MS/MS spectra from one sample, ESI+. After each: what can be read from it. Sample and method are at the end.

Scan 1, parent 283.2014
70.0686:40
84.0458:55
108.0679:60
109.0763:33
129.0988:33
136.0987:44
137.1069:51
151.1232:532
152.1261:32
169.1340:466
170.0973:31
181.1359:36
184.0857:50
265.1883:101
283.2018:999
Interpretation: Tentative formulas, best first: C15H27N2O3+, score 0.94. If right, neutral C15H26N2O3, [M+H]+. Under C15H27N2O3+: main product ions: 170.0973 C12H12N+, 169.1340 C9H17N2O+, 151.1232 C9H15N2+, 137.1069 C8H13N2+, 109.0763 C6H9N2+. Elutes at 3.3 min.

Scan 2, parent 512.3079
70.0672:187
86.0958:92 = C5H12N+
116.0707:133 = C5H10NO2+
127.0868:139 = C6H11N2O+
155.0815:195 = C7H11N2O2+
169.1337:999 = C9H17N2O+
170.1360:74
173.1288:265 = C8H17N2O2+
183.1509:101
187.1069:105
197.1278:721 = C10H17N2O2+
201.1231:190 = C9H17N2O3+
213.1239:193 = C10H17N2O3+
215.1385:334 = C10H19N2O3+
217.1328:90
229.1557:271 = C11H21N2O3+
272.1570:97 = C7H22N5O6+
296.1971:82 = C15H26N3O3+
298.1747:221
312.1897:163
326.2069:96 = C16H28N3O4+ (C8H14N2O3 lost)
369.2186:75 = C22H29N2O3+ (C2H13N3O4 lost)
Interpretation: Tentative composition C24H42N5O7+. This spectrum alone may not be enough to confirm it. Elutes at 3.3 min.

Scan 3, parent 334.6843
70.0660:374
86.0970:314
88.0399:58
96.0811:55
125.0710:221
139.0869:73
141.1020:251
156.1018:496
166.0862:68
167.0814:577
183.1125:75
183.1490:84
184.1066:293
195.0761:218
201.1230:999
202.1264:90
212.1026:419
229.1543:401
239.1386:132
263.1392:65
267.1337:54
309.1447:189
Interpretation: Small ions: 125.0710 C6H9N2O+, 96.0811 C6H10N+, 88.0399 C3H6NO2+, 86.0970 C5H12N+. Elutes at 3.3 min.

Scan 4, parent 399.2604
70.0666:254
86.0976:229
110.0738:92
116.0715:208 = C5H10NO2+
127.0873:83 = C6H11N2O+
129.1008:49
133.9671:45
143.1173:267 = C7H15N2O+
155.0837:46
156.1011:73
164.1116:44
171.1138:78 = C8H15N2O2+
183.1473:79
184.1508:51
194.1160:53
201.1213:46
215.1343:54
229.1553:999 = C11H21N2O3+ (C8H14N2O2 lost)
230.1570:137
297.1089:46
303.1331:46
355.1839:45
Interpretation: [M+H]+ of C19H34N4O5; a weak lead is CCC(C)C(NC(=O)C1CCCN1C(=O)C(NC(=O)C(C)N)C(C)C)C(=O)O or something close to it. A better scan would help confirm this. Elutes at 3.4 min.
Candidates for C19H34N4O5 [M+H]+, with the chance of each: CCC(C)C(NC(=O)C1CCCN1C(=O)C(NC(=O)C(C)N)C(C)C)C(=O)O, p=32%; CC(C)CC(NC(=O)C1CCCN1C(=O)C(NC(=O)C(C)N)C(C)C)C(=O)O (in silico), p=3%; none of these, p=65%

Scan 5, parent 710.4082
72.0820:95
86.0968:113 = C5H12N+
155.0812:190 = C7H11N2O2+
169.1335:209 = C9H17N2O+
197.1284:148 = C10H17N2O2+
199.1082:153 = C9H15N2O3+
209.0919:206 = C10H13N2O3+
215.1390:999 = C10H19N2O3+
216.1417:131
227.1028:162 = C10H15N2O4+
272.1601:514 = C12H22N3O4+
280.1654:353 = C14H22N3O3+
308.1598:240
326.1707:304 = C15H24N3O5+
385.2440:213
393.2497:269
421.2443:224
439.2556:260
478.2654:255
496.2768:264 = C23H38N5O7+
497.2806:89
710.4080:629 = C33H56N7O10+ precursor
Interpretation: [M+H]+ of C33H55N7O10; a weak lead is CC(C)CC(NC(=O)C(NC(=O)C1CCCN1C(=O)C(N)CCC(=O)O)C(C)C)C(=O)NCC(=O)N1CCCC1C(=O)NC(C(=O)O)C(C)C or something close to it. Elutes at 3.4 min.
Candidates for C33H55N7O10 [M+H]+, with the chance of each: CC(C)CC(NC(=O)C(NC(=O)C1CCCN1C(=O)C(N)CCC(=O)O)C(C)C)C(=O)NCC(=O)N1CCCC1C(=O)NC(C(=O)O)C(C)C, p=66%; none of these, p=34%

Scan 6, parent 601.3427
183.1501:430 = C10H19N2O+
211.1454:398
212.1298:262
229.1541:388 = C11H21N2O3+
230.1382:999 = C11H20NO4+
244.1288:642 = C10H18N3O4+
261.1592:419 = C15H21N2O2+
289.1562:298
291.1692:462
309.1815:691 = C16H25N2O4+
326.2065:559
337.1775:198
341.1830:381 = C15H25N4O5+
402.2381:206
450.2603:178 = C23H36N3O6+ (C5H13NO4 lost)
517.3032:811 = C27H41N4O6+ (CH8O4 lost)
518.3030:260
547.3123:555 = C28H43N4O7+ (3 H2O lost)
548.3124:189
565.3220:610 = C28H45N4O8+ (2 H2O lost)
566.3277:386
601.3408:211 = C28H49N4O10+ precursor
Interpretation: Likely formula C28H48N4O10 ([M+H]+, ion C28H49N4O10+). Elutes at 3.4 min.

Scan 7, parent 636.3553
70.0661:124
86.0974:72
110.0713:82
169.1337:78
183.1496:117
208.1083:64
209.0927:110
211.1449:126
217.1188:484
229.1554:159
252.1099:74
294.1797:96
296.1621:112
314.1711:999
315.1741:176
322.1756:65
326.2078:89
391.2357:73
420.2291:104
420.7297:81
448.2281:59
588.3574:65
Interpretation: Small ions: 169.1337 C9H17N2O+, 110.0713 C5H8N3+. Elutes at 3.4 min.

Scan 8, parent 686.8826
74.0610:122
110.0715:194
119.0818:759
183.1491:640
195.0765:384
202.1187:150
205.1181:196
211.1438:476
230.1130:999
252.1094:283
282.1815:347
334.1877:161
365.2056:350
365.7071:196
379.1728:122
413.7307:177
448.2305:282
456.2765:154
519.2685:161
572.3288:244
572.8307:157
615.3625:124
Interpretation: Small ions: 119.0818 C4H11N2O2+, 110.0715 C5H8N3+. Elutes at 3.4 min.

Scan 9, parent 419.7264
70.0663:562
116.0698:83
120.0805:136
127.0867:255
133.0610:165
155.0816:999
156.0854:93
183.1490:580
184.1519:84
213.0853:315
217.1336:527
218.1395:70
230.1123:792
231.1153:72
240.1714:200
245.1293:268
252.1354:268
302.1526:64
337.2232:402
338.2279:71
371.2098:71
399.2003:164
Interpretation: Small ions: 155.0816 C7H11N2O2+, 127.0867 C6H11N2O+, 120.0805 C8H10N+. Elutes at 3.5 min.

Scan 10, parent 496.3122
70.0669:167
104.0531:156
106.0483:155
116.0713:214 = C5H10NO2+
120.0805:464 = C8H10N+
127.0868:332 = C6H11N2O+
142.1222:133 = C8H16NO+
155.0809:479 = C7H11N2O2+
203.1037:189 = C8H15N2O4+
215.1393:275 = C10H19N2O3+
217.1329:367 = C13H17N2O+
218.1362:118
229.1547:999 = C11H21N2O3+
230.1579:125
231.0969:120 = C9H15N2O5+
245.1279:151 = C14H17N2O2+
263.1396:143 = C14H19N2O3+
264.1413:131
268.1667:157
326.2063:195
377.1702:105
378.1700:225
Interpretation: Likely formula C24H41N5O6 ([M+H]+, ion C24H42N5O6+). A better scan would help confirm this. Elutes at 3.5 min.

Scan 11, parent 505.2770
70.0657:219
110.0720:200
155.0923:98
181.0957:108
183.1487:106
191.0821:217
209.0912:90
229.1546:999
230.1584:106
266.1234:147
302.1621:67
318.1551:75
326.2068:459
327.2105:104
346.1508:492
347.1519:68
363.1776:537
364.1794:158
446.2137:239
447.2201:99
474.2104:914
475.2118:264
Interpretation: Small ions: 70.0657 C4H8N+. Elutes at 3.6 min.

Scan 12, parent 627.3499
70.0665:62
127.0870:63 = C6H11N2O+
155.0814:293 = C7H11N2O2+
183.1495:99 = C10H19N2O+
217.1337:240 = C13H17N2O+
218.1358:50
229.1546:860 = C11H21N2O3+
230.1572:118
245.1281:196 = C14H17N2O2+
252.1350:73 = C12H18N3O3+
270.1438:43
286.1765:375 = C13H24N3O4+
287.1801:62
337.2234:119
365.2175:87 = C18H29N4O4+
383.2288:999 = C18H31N4O5+
384.2305:225
399.2038:60 = C21H27N4O4+
512.2867:48 = C27H38N5O5+ (C5H9NO2 lost)
530.2967:71 = C27H40N5O6+ (C5H7NO lost)
624.0334:78
627.3501:251 = C32H47N6O7+ precursor
Interpretation: Likely Isoleucine, L-prolyl-phenylalanyl-prolylglycyl-prolyl-, CCC(C)C(NC(=O)C1CCCN1C(=O)CNC(=O)C1CCCN1C(=O)C(Cc1ccccc1)NC(=O)C1CCCN1)C(=O)O or a close isomer (C32H46N6O7, [M+H]+). Elutes at 3.6 min.
Candidates for C32H46N6O7 [M+H]+, with the chance of each: Isoleucine, L-prolyl-phenylalanyl-prolylglycyl-prolyl-, CCC(C)C(NC(=O)C1CCCN1C(=O)CNC(=O)C1CCCN1C(=O)C(Cc1ccccc1)NC(=O)C1CCCN1)C(=O)O, p=70%; CC(C)CC(NC(=O)C1CCCN1C(=O)CNC(=O)C1CCCN1C(=O)C(Cc1ccccc1)NC(=O)C1CCCN1)C(=O)O (in silico), p=3%; none of these, p=27%

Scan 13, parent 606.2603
70.0655:141 = C4H8N+
116.0711:157 = C5H10NO2+
120.0797:57
171.0764:195 = C7H11N2O3+
183.1483:112
211.1439:66 = C11H19N2O2+
217.1338:999 = C13H17N2O+
218.0650:108 = C6H10N4O5+•
218.1374:227
219.0808:303
229.1546:468 = C11H21N2O3+
230.1582:64
245.1280:507 = C14H17N2O2+
246.1303:159
247.0742:237
263.1386:196 = C14H19N2O3+
301.1017:84
326.2060:102
344.1278:158 = C14H22N3O5S+
349.1067:66
360.1935:257
361.1944:62
Interpretation: Likely formula C28H39N5O8S ([M+H]+, ion C28H40N5O8S+). Elutes at 3.6 min.
Candidates for C28H39N5O8S [M+H]+, with the chance of each: CSCCC(NC(=O)C(N)CC(=O)O)C(=O)N1CCCC1C(=O)NC(Cc1ccccc1)C(=O)N1CCCC1C(=O)O (in silico), p=19%; CSCCC(N)C(=O)NC(CC(=O)O)C(=O)N1CCCC1C(=O)NC(Cc1ccccc1)C(=O)N1CCCC1C(=O)O (in silico), p=3%; none of these, p=78%

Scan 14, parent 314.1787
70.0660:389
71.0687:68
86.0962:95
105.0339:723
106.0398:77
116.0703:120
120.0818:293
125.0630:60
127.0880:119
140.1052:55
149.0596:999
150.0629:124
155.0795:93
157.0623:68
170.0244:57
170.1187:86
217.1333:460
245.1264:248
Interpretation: Small ions: 116.0703 C5H10NO2+, 86.0962 C5H12N+. Elutes at 3.6 min.

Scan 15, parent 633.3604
70.0662:97 = C4H8N+
86.0970:48 = C5H12N+
183.1497:52 = C10H19N2O+
195.1142:43
211.1451:72 = C11H19N2O2+
215.1390:490 = C10H19N2O3+
216.1423:50
229.1529:53
266.1876:49
294.1807:64 = C15H24N3O3+
312.1915:999 = C15H26N3O4+
313.1956:212
326.2091:34
391.2345:66 = C20H31N4O4+
419.2286:74 = C21H31N4O5+
425.2742:62
Interpretation: Likely formula C31H48N6O8 ([M+H]+, ion C31H49N6O8+). Elutes at 3.7 min.

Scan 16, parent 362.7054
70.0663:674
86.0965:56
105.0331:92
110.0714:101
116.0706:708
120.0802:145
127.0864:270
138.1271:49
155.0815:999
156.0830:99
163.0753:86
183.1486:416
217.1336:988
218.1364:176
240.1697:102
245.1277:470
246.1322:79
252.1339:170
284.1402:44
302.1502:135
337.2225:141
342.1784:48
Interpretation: Small ions: 155.0815 C7H11N2O2+, 127.0864 C6H11N2O+, 116.0706 C5H10NO2+, 110.0714 C5H8N3+, 105.0331 C7H5O+, 86.0965 C5H12N+. Elutes at 3.7 min.

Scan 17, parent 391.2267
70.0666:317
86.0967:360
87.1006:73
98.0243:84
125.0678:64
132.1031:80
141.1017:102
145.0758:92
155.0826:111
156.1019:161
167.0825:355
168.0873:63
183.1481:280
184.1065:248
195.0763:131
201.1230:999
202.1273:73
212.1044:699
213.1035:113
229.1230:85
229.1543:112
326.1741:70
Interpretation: Small ions: 156.1019 C8H14NO2+, 145.0758 C9H9N2+, 86.0967 C5H12N+. Elutes at 3.7 min.

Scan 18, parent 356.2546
84.0807:97 = C5H10N+
86.0979:82
98.0965:131 = C6H12N+
105.0321:141 = C5H3N3+•
130.0687:63
154.1589:999 = C10H20N+
155.1655:91
163.0767:130
168.0830:55
181.1324:53
195.1114:59
197.1658:215 = C11H21N2O+ (C7H13NO3 lost)
209.0790:63
211.1799:152 = C12H23N2O+ (C6H11NO3 lost)
212.1089:85
221.1277:54
225.0751:62
243.1694:461
244.1727:53
Interpretation: Likely formula C18H33N3O4 ([M+H]+, ion C18H34N3O4+). Elutes at 3.8 min.

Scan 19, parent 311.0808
92.0501:153 = C6H6N+
108.0446:402 = C6H6NO+
127.0502:42 = C5H7N2O2+ (C7H8N2O2S lost)
141.0538:47
154.0610:115 = C6H8N3O2+ (C6H7NO2S lost)
155.0686:67
156.0113:365 = C6H6NO2S+ (C6H9N3O2 lost)
156.0767:999 = C6H10N3O2+ (C6H5NO2S lost)
157.0792:54
173.0581:98
218.0227:78 = C6H8N3O4S+ (C6H7N lost)
230.0798:48
245.1031:117 = C12H13N4O2+ (H2O2S lost)
311.0805:155 = C12H15N4O4S+ precursor
Interpretation: [M+H]+ of C12H14N4O4S, probably Sulfadimethoxine, COc1cc(NS(=O)(=O)c2ccc(N)cc2)nc(OC)n1. Elutes at 3.9 min.
Candidates for C12H14N4O4S [M+H]+, with the chance of each: Sulfadimethoxine, COc1cc(NS(=O)(=O)c2ccc(N)cc2)nc(OC)n1, p=79%; sulphamoprine, COc1cc(OC)nc(NS(=O)(=O)c2ccc(N)cc2)n1, p=9%; Sulfadoxine, COc1ncnc(NS(=O)(=O)c2ccc(N)cc2)c1OC, p=5%; none of these, p=7%

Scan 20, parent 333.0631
105.0334:369 = C7H5O+
106.0366:52
109.1014:48 = C8H13+
123.0822:43
130.9999:123
149.0594:999 = C9H9O2+ (C3H5N4NaO2S lost)
150.0629:205
170.0574:51 = C9H9NNaO+ (C3H5N3O3S lost)
333.0643:193 = C12H14N4NaO4S+ precursor
Interpretation: [M+Na]+ of C12H14N4O4S, probably Sulfadimethoxine, COc1cc(NS(=O)(=O)c2ccc(N)cc2)nc(OC)n1. Likely class: Benzene and substituted derivatives. This ion alone may not settle the call. Elutes at 3.9 min.

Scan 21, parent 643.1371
70.0674:45
86.0965:46 = C5H12N+
183.1493:32
211.1462:37
229.1551:291 = C11H21N2O3+
280.2029:42
294.1850:35
326.2070:644
327.2107:79
333.0628:999
334.0648:156
335.0617:72
337.1048:196
338.1061:41
391.2307:47
419.2361:30
Interpretation: Composition C24H28N8NaO8S2+; not identified further. A better scan would help confirm this. Elutes at 3.9 min.

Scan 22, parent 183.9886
108.0036:356 = C6H4S+•
122.0065:319 = C6H4NS+ (CH2OS lost)
123.0119:37
130.0423:40
132.9980:46
138.9667:114
165.9774:999 = C7H4NS2+ (H2O lost)
166.9834:152
167.9736:52
Interpretation: Tentatively 2-hydroxysulfanyl-1,3-benzothiazole, OSc1nc2ccccc2s1 (C7H5NOS2, [M+H]+). Elutes at 4.1 min.
Candidates for C7H5NOS2 [M+H]+, with the chance of each: 2-hydroxysulfanyl-1,3-benzothiazole, OSc1nc2ccccc2s1, p=60%; none of these, p=40%

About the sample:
Organism: Homo sapiens
Mass spectrometer: maXis
Study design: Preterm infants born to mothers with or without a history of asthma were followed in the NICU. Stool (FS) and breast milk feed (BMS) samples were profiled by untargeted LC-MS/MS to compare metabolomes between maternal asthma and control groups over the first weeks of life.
Method: C18 RP-UHPLC, positive mode, Bruker maXis
Clinical group: preterm infant
Material: milk feed
Dataset: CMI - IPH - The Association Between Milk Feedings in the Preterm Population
Keywords: human, preterm infant, breastmilk, fecal, IPH
